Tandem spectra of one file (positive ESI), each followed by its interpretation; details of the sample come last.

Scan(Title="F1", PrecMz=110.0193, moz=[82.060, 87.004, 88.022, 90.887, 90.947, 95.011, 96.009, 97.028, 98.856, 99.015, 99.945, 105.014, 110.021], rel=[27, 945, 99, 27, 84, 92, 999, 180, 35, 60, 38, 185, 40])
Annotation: Reads as magnesium adduct ion (MgC2H7O2Na+). This scan alone may not settle the call. (p = 0.79). Retention time: 1.3 min.

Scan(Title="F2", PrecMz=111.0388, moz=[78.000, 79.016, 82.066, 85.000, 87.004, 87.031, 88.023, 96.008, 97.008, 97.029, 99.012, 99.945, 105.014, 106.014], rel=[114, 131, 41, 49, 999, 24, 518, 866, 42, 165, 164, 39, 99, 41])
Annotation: Unassigned. Retention time: 0.9 min.

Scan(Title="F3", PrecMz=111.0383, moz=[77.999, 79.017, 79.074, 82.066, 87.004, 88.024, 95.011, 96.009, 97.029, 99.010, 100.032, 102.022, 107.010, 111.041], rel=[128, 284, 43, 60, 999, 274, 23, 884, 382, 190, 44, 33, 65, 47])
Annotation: Unknown. Retention time: 0.9 min.

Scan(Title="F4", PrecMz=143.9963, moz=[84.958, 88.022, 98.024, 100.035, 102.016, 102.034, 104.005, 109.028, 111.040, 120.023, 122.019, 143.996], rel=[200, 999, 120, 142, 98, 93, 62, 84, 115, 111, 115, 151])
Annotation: No confident match or formula. Retention time: 1.9 min.

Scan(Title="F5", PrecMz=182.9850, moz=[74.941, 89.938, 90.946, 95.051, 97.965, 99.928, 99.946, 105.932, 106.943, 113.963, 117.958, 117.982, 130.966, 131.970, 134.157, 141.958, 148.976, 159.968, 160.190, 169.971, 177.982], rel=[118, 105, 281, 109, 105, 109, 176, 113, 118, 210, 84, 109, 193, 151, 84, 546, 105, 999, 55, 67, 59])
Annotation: Reads as inorganic or metal-containing ion. (p = 0.80). Retention time: 0.5 min.

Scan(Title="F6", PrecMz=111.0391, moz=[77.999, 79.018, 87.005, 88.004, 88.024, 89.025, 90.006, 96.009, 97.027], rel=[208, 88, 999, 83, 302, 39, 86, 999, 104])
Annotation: Unassigned. Retention time: 1.4 min.

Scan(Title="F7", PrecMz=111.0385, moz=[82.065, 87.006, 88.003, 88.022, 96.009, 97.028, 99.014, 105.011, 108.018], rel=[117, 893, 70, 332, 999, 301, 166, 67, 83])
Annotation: Unassigned. Retention time: 2.2 min.

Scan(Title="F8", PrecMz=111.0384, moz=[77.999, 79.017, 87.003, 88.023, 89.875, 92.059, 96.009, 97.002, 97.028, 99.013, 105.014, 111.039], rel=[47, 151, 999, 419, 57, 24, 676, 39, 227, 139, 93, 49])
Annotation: Unassigned. Retention time: 1.0 min.

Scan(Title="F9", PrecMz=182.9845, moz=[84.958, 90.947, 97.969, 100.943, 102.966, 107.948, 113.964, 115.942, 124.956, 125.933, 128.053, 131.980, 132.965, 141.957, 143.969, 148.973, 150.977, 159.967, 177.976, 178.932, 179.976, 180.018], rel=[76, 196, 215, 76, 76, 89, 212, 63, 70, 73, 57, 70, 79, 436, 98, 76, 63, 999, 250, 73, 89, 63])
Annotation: Reads as inorganic or metal-containing ion. (p = 0.80). Retention time: 1.7 min.

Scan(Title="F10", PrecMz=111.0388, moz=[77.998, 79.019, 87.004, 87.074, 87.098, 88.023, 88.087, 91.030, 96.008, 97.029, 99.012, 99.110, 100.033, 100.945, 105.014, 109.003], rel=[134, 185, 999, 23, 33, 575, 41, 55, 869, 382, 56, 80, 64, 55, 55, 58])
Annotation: Unknown. Retention time: 1.2 min.

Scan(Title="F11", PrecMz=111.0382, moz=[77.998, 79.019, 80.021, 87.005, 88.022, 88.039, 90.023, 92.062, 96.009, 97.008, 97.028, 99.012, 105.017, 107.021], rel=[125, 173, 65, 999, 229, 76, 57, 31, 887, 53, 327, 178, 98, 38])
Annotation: No annotation. Retention time: 0.8 min.

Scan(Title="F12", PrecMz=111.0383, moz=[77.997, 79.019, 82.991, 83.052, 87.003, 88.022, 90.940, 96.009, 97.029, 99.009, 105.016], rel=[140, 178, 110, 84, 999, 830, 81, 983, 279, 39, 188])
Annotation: Not annotated. Retention time: 2.2 min.

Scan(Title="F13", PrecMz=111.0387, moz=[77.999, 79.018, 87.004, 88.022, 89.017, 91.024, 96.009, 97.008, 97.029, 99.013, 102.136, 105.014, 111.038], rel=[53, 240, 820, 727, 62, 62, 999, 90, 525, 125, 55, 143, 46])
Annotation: No confident match or formula. Retention time: 0.8 min.

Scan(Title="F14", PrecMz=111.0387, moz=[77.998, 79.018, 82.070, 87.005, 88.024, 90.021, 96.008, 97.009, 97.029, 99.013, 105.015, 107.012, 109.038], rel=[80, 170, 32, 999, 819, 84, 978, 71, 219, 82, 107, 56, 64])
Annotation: Not annotated. Retention time: 1.4 min.

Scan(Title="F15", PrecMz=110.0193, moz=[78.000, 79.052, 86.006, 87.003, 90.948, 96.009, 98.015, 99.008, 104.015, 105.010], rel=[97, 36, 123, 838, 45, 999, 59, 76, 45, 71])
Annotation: Reads as magnesium adduct ion (MgC2H7O2Na+). (p = 0.81). Retention time: 1.0 min.

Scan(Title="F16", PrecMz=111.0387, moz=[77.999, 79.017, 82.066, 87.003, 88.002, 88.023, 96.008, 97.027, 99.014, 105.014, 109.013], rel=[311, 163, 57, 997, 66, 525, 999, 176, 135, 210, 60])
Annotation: Unassigned. Retention time: 1.3 min.

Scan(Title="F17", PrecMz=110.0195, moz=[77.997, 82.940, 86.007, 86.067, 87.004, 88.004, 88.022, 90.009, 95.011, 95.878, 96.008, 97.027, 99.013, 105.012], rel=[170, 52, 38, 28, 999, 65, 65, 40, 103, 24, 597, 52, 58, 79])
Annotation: Reads as magnesium adduct ion (MgC2H7O2Na+). (p = 0.81). Retention time: 0.7 min.

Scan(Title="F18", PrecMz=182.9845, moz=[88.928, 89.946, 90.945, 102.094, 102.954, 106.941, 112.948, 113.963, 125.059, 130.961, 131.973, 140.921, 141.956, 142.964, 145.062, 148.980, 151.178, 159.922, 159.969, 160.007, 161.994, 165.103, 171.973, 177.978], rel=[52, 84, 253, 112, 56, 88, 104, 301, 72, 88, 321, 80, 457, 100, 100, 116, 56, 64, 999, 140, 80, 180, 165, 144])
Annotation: Reads as inorganic or metal-containing ion. (p = 0.80). Retention time: 1.7 min.

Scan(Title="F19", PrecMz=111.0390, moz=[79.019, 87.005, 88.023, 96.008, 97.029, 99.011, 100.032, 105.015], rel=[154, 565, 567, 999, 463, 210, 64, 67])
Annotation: No annotation. Retention time: 2.2 min.

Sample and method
Instrument: maXis
Method: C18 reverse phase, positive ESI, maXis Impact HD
Run type: blank
Study: HMP cultures full set
